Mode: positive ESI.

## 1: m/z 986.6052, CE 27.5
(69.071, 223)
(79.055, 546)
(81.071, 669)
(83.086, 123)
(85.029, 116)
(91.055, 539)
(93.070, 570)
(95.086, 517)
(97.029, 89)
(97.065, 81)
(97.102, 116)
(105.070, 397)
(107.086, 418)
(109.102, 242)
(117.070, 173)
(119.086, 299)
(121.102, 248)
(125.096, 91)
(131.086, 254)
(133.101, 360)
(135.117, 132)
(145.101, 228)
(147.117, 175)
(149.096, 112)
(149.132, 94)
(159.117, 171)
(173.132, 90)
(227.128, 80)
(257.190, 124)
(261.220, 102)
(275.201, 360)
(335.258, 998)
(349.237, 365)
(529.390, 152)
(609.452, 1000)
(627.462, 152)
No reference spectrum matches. No confident formula. By mass alone: 173.132 C13H17+, 159.117 C12H15+, 149.132 C11H17+, 149.096 C10H13O+, 147.117 C11H15+, 145.101 C11H13+, 135.117 C10H15+, 133.101 C10H13+, 131.086 C10H11+, 125.096 C8H13O+, 121.102 C9H13+, 119.086 C9H11+, 117.070 C9H9+, 109.102 C8H13+, 107.086 C8H11+, 105.070 C8H9+, 97.102 C7H13+, 97.065 C6H9O+, 97.029 C5H5O2+, 95.086 C7H11+, 93.070 C7H9+, 91.055 C7H7+, 85.029 C4H5O2+, 83.086 C6H11+, 81.071 C6H9+, 79.055 C6H7+.

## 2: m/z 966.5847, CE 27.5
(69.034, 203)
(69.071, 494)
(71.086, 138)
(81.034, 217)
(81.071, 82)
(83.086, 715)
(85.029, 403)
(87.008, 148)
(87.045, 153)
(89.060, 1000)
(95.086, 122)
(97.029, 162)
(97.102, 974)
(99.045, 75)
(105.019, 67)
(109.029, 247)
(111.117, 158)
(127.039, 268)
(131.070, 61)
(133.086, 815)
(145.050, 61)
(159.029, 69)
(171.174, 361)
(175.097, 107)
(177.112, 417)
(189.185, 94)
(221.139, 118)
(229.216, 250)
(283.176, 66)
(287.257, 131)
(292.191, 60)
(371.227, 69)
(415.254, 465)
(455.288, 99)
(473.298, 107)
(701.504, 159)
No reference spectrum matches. No confident formula. By mass alone: 171.174 C11H23O+, 159.029 C6H7O5+, 133.086 C6H13O3+, 131.070 C6H11O3+, 127.039 C6H7O3+, 111.117 C8H15+, 109.029 C6H5O2+, 105.019 C3H5O4+, 99.045 C5H7O2+, 97.102 C7H13+, 97.029 C5H5O2+, 95.086 C7H11+, 89.060 C4H9O2+, 87.045 C4H7O2+, 87.008 C3H3O3+, 85.029 C4H5O2+, 83.086 C6H11+, 81.071 C6H9+, 81.034 C5H5O+.

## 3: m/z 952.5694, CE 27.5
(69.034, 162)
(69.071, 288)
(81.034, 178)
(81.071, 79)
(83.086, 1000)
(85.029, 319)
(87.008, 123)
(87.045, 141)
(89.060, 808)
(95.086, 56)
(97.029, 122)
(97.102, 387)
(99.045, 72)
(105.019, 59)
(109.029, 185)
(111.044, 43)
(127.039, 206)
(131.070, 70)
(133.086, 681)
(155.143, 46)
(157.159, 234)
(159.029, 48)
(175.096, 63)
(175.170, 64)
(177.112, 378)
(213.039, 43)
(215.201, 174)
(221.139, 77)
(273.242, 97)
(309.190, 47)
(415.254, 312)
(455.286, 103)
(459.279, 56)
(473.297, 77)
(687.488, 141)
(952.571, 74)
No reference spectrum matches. No confident formula. By mass alone: 157.159 C10H21O+, 133.086 C6H13O3+, 131.070 C6H11O3+, 127.039 C6H7O3+, 109.029 C6H5O2+, 105.019 C3H5O4+, 99.045 C5H7O2+, 97.102 C7H13+, 97.029 C5H5O2+, 95.086 C7H11+, 89.060 C4H9O2+, 87.045 C4H7O2+, 87.008 C3H3O3+, 85.029 C4H5O2+, 83.086 C6H11+, 81.034 C5H5O+.

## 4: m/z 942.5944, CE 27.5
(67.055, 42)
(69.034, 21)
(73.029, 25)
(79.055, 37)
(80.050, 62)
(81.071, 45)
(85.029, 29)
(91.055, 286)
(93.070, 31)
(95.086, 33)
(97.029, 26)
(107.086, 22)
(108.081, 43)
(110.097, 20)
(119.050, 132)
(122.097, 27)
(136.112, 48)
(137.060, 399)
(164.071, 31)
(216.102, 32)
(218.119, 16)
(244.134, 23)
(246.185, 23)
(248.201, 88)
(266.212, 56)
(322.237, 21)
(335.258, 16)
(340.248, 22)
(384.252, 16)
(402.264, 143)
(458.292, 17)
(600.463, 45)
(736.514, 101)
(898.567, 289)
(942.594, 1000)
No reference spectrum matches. No confident formula. By mass alone: 136.112 C9H14N+, 122.097 C8H12N+, 110.097 C7H12N+, 108.081 C7H10N+, 107.086 C8H11+, 97.029 C5H5O2+, 95.086 C7H11+, 93.070 C7H9+, 91.055 C7H7+, 85.029 C4H5O2+, 81.071 C6H9+, 80.050 C5H6N+, 79.055 C6H7+.

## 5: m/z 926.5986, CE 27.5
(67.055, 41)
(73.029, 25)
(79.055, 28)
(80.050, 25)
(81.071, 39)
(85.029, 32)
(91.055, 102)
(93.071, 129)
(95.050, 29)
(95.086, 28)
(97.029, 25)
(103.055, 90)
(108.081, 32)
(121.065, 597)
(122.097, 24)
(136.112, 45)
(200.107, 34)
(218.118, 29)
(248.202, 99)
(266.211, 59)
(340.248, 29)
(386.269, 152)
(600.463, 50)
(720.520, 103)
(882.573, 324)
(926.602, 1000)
Tentative composition C53H84NO12+. Estimated probability 0.59.
Peaks:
m/z 67.055 C5H7+
m/z 73.029 C3H5O2+
m/z 79.055 C6H7+
m/z 80.050 C5H6N+
m/z 81.071 C6H9+
m/z 85.029 C4H5O2+
m/z 91.055 C7H7+
m/z 93.071 C7H9+
m/z 95.050 C6H7O+
m/z 95.086 C7H11+
m/z 97.029 C5H5O2+
m/z 103.055 C8H7+
m/z 108.081 C7H10N+
m/z 121.065 C8H9O+
m/z 122.097 C8H12N+
m/z 136.112 C9H14N+
m/z 200.107 C13H14NO+
m/z 218.118 C13H16NO2+
m/z 248.202 C16H26NO+
m/z 266.211 C16H28NO2+
m/z 340.248 C19H34NO4+
m/z 386.269 C24H36NO3+
m/z 600.463 C37H62NO5+
m/z 720.520 C45H70NO6+
m/z 882.573 C51H80NO11+ loss of C2H4O
m/z 926.602 precursor

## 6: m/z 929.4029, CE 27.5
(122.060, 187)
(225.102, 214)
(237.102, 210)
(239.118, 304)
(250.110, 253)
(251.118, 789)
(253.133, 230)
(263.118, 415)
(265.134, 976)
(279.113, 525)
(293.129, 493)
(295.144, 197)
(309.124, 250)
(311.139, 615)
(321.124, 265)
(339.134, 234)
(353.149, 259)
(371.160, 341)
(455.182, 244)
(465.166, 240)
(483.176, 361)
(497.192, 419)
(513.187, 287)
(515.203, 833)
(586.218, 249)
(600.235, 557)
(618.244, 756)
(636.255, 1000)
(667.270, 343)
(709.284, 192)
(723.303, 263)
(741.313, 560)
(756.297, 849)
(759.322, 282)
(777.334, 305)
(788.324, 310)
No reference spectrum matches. No confident formula. By mass alone: 122.060 C7H8NO+.

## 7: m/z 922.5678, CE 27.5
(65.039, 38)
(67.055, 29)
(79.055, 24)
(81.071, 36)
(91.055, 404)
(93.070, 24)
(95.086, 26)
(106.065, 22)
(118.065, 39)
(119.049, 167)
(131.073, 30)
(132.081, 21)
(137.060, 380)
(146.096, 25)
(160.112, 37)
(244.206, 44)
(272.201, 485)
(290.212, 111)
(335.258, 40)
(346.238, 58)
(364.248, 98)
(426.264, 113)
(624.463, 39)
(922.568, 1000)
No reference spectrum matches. No confident formula. By mass alone: 160.112 C11H14N+, 146.096 C10H12N+, 118.065 C8H8N+, 95.086 C7H11+, 91.055 C7H7+, 81.071 C6H9+.

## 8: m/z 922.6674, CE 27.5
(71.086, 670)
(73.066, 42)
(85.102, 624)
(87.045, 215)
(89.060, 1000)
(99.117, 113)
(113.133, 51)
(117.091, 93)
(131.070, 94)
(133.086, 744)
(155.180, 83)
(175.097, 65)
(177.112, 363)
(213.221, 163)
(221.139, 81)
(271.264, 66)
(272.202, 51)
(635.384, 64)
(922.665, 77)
Likely formula C45H92O17 ([M+NH4]+, ion C45H96NO17+). Class: Organooxygen compounds. Estimated probability 0.87.
Peaks:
m/z 71.086 C5H11+
m/z 73.066 C4H9O+
m/z 85.102 C6H13+
m/z 87.045 C4H7O2+
m/z 89.060 C4H9O2+
m/z 99.117 C7H15+
m/z 113.133 C8H17+
m/z 117.091 C6H13O2+
m/z 131.070 C6H11O3+
m/z 133.086 C6H13O3+
m/z 155.180 C11H23+
m/z 175.097 C8H15O4+
m/z 177.112 C8H17O4+
m/z 213.221 C14H29O+
m/z 221.139 C10H21O5+
m/z 271.264 C17H35O2+
m/z 272.202 C18H26NO+
m/z 635.384 C28H59O15+
m/z 922.665 precursor
Possible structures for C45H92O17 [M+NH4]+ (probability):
CCCCCCCCCCOCC(C)OCC(C)OCC(C)OCCOCCOCCOCCOCCOCCOCCOCCOCCOCCOCCOCCOCCO (in silico): 0.17
not listed: 0.83

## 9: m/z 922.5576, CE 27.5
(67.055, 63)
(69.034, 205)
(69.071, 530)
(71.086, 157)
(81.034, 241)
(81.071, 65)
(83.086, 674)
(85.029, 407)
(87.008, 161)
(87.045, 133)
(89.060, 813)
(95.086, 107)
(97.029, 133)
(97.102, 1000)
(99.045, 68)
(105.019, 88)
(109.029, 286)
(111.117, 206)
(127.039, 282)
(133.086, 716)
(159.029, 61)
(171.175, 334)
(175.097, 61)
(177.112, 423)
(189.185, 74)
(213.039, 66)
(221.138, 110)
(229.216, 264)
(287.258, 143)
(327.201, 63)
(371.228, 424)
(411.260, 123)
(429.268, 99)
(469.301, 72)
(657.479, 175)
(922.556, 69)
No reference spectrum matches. No confident formula. By mass alone: 171.175 C11H23O+, 133.086 C6H13O3+, 127.039 C6H7O3+, 111.117 C8H15+, 109.029 C6H5O2+, 105.019 C3H5O4+, 99.045 C5H7O2+, 97.102 C7H13+, 97.029 C5H5O2+, 95.086 C7H11+, 89.060 C4H9O2+, 87.045 C4H7O2+, 87.008 C3H3O3+, 85.029 C4H5O2+, 83.086 C6H11+, 81.071 C6H9+, 81.034 C5H5O+.

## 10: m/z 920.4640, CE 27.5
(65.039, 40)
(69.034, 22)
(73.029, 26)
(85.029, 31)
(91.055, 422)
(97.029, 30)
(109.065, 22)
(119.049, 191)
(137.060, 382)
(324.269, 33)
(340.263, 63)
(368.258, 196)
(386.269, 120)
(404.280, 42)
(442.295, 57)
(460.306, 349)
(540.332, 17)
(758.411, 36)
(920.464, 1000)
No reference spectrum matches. No confident formula. By mass alone: 109.065 C7H9O+, 97.029 C5H5O2+, 91.055 C7H7+, 85.029 C4H5O2+, 73.029 C3H5O2+.

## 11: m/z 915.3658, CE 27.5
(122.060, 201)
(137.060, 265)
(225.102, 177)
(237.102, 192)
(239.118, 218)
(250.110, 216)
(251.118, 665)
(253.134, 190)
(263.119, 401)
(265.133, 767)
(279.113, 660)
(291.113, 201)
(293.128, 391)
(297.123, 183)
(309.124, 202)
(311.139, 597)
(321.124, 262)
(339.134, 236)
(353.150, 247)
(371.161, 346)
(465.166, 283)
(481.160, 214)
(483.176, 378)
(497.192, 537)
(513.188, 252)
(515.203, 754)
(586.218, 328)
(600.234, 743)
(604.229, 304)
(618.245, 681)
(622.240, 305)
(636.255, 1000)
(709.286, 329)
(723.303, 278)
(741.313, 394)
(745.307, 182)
Tentative composition C47H55N4O15+. Estimated probability 0.71.
Peaks:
m/z 122.060 C7H8NO+
m/z 137.060 C8H9O2+
m/z 225.102 C14H13N2O+
m/z 237.102 C15H13N2O+
m/z 239.118 C15H15N2O+
m/z 250.110 C16H14N2O+•
m/z 251.118 C16H15N2O+
m/z 253.134 C16H17N2O+
m/z 263.119 C17H15N2O+
m/z 265.133 C17H17N2O+
m/z 279.113 C17H15N2O2+
m/z 291.113 C18H15N2O2+
m/z 293.128 C18H17N2O2+
m/z 297.123 C17H17N2O3+
m/z 309.124 C18H17N2O3+
m/z 311.139 C18H19N2O3+
m/z 321.124 C19H17N2O3+
m/z 339.134 C19H19N2O4+
m/z 353.150 C20H21N2O4+
m/z 371.161 C20H23N2O5+
m/z 513.188 C26H29N2O9+
m/z 515.203 C26H31N2O9+
m/z 586.218 C32H32N3O8+
m/z 600.234 C33H34N3O8+
m/z 604.229 C32H34N3O9+
m/z 618.245 C33H36N3O9+
m/z 622.240 C32H36N3O10+
m/z 636.255 C33H38N3O10+

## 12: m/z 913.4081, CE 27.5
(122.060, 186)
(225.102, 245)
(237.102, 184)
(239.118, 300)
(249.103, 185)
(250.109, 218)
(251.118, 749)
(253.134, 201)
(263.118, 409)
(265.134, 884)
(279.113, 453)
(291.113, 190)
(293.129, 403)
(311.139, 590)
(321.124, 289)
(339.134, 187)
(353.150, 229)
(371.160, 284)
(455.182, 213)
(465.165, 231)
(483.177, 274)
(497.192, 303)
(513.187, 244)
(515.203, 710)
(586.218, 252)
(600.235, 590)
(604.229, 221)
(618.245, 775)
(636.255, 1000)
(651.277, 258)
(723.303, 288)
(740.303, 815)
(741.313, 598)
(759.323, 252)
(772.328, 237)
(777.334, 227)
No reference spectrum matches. No confident formula. By mass alone: 122.060 C7H8NO+.

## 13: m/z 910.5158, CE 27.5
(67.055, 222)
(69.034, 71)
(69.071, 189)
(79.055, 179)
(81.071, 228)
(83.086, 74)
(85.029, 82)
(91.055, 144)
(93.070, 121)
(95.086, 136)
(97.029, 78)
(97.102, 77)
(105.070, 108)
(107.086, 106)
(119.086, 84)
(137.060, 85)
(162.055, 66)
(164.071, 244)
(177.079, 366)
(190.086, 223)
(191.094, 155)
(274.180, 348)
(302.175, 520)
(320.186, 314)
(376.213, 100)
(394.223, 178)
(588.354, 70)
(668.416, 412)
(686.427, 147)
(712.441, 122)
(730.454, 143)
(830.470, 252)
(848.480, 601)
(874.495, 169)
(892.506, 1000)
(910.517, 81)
Tentative composition C47H76NO16+. Estimated probability 0.82.
Peaks:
m/z 67.055 C5H7+
m/z 69.034 C4H5O+
m/z 69.071 C5H9+
m/z 79.055 C6H7+
m/z 81.071 C6H9+
m/z 83.086 C6H11+
m/z 85.029 C4H5O2+
m/z 91.055 C7H7+
m/z 93.070 C7H9+
m/z 95.086 C7H11+
m/z 97.029 C5H5O2+
m/z 97.102 C7H13+
m/z 105.070 C8H9+
m/z 107.086 C8H11+
m/z 119.086 C9H11+
m/z 137.060 C8H9O2+
m/z 162.055 C9H8NO2+
m/z 164.071 C9H10NO2+
m/z 177.079 C10H11NO2+•
m/z 190.086 C11H12NO2+
m/z 191.094 C11H13NO2+•
m/z 274.180 C17H24NO2+
m/z 302.175 C18H24NO3+
m/z 320.186 C18H26NO4+
m/z 376.213 C21H30NO5+
m/z 394.223 C21H32NO6+
m/z 588.354 C33H50NO8+
m/z 668.416 C39H58NO8+
m/z 686.427 C39H60NO9+
m/z 712.441 C41H62NO9+
m/z 730.454 C41H64NO10+
m/z 830.470 C45H68NO13+ loss of C2H8O3
m/z 848.480 C45H70NO14+ loss of C2H6O2
m/z 874.495 C47H72NO14+ loss of 2 H2O
m/z 892.506 C47H74NO15+ loss of H2O
m/z 910.517 precursor

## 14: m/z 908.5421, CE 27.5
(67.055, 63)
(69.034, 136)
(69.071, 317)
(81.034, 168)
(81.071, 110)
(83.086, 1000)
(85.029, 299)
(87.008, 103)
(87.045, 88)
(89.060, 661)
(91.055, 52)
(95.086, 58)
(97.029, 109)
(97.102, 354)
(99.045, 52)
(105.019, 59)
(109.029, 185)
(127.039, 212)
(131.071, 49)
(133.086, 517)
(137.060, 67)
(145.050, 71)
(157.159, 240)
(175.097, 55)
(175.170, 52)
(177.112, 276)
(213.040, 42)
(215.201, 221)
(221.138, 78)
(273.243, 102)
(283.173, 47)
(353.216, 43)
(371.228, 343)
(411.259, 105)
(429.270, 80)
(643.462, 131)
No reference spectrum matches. No confident formula. By mass alone: 157.159 C10H21O+, 145.050 C6H9O4+, 133.086 C6H13O3+, 127.039 C6H7O3+, 109.029 C6H5O2+, 105.019 C3H5O4+, 99.045 C5H7O2+, 97.102 C7H13+, 97.029 C5H5O2+, 95.086 C7H11+, 91.055 C7H7+, 89.060 C4H9O2+, 87.045 C4H7O2+, 87.008 C3H3O3+, 85.029 C4H5O2+, 83.086 C6H11+, 81.071 C6H9+, 81.034 C5H5O+.

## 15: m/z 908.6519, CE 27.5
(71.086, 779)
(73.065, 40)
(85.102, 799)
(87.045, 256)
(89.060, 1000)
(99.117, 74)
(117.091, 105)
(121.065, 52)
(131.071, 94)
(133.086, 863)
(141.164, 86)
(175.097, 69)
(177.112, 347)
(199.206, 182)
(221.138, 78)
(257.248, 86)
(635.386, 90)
Tentatively CCCCCCCCCCCCOCCOCCOCCOCCOCCOCCOCCOCCOCCOCCOCCOCCOCCOCCOCCOCCO or a related isomer (C44H90O17, [M+NH4]+). Estimated probability 0.51.
Peaks:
m/z 71.086 C5H11+
m/z 73.065 C4H9O+
m/z 85.102 C6H13+
m/z 87.045 C4H7O2+
m/z 89.060 C4H9O2+
m/z 99.117 C7H15+
m/z 117.091 C6H13O2+
m/z 121.065 C8H9O+
m/z 131.071 C6H11O3+
m/z 133.086 C6H13O3+
m/z 141.164 C10H21+
m/z 175.097 C8H15O4+
m/z 177.112 C8H17O4+
m/z 199.206 C13H27O+
m/z 221.138 C10H21O5+
m/z 257.248 C16H33O2+
m/z 635.386 C28H59O15+
Possible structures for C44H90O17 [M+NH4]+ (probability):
CCCCCCCCCCCCOCCOCCOCCOCCOCCOCCOCCOCCOCCOCCOCCOCCOCCOCCOCCOCCO: 0.25
not listed: 0.75

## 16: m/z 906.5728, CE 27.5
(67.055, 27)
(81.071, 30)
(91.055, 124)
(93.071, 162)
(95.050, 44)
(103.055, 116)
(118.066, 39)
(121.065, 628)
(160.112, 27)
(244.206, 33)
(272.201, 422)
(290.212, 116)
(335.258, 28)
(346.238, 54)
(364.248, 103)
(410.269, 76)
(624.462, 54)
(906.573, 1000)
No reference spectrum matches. No confident formula. By mass alone: 121.065 C8H9O+, 118.066 C8H8N+, 103.055 C8H7+, 95.050 C6H7O+, 93.071 C7H9+, 91.055 C7H7+.

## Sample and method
Source given for the study: Erythrina variegata
Acquired on: Q Exactive
Title: Reference metabolome of Erythrina variegata, several tissues, redundant spectra removed
